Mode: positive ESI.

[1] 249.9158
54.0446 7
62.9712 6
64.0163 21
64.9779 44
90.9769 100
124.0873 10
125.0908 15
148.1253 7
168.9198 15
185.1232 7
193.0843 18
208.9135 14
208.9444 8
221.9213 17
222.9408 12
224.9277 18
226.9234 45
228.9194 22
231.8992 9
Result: Reads as inorganic or metal-containing ion. Confidence 0.80. It comes off at 8.5 min.

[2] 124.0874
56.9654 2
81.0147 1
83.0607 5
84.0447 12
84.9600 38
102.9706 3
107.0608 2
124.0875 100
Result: The ion is C6H10N3+. Possibly formed in the source. It comes off at 8.5 min.

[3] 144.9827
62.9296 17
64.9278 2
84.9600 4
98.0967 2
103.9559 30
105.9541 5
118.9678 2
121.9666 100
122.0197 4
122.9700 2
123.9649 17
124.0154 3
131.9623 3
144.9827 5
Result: Reads as inorganic or metal-containing ion. Confidence 0.80. It comes off at 8.5 min.

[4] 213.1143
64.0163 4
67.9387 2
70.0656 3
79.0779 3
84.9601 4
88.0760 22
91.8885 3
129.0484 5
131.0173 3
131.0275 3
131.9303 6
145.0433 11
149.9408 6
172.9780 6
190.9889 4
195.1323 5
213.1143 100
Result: By mass alone: 70.0656 C4H8N+. Formula: undetermined. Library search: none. It comes off at 8.5 min.

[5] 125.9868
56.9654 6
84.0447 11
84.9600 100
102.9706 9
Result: Reads as calcium adduct ion (CaC3H4NO2+). Confidence 0.65. It comes off at 8.5 min.

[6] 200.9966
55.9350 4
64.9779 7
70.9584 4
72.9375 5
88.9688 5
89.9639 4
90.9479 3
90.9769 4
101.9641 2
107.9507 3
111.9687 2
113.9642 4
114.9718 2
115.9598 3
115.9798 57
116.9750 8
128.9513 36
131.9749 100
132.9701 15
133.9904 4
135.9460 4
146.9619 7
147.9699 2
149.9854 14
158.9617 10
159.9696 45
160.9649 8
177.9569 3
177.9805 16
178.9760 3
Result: Reads as inorganic or metal-containing ion. Confidence 0.80. It comes off at 8.5 min.

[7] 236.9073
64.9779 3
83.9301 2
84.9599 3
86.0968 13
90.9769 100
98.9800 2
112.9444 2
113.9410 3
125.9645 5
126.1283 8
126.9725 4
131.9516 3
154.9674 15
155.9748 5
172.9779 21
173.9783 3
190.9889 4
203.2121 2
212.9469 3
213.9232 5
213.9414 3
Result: Reads as inorganic or metal-containing ion. Confidence 0.80. It comes off at 8.5 min.

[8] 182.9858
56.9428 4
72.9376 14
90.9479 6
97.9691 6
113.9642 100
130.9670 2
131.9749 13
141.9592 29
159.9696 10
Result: Reads as inorganic or metal-containing ion. Confidence 0.80. It comes off at 8.5 min.

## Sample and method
Source: Homo sapiens
MS platform: Q Exactive
Treatment: omnivore diet
Method: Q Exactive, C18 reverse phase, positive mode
Extract: methanol-water (1:1)
Material: feces
Material form: aqueous
Study: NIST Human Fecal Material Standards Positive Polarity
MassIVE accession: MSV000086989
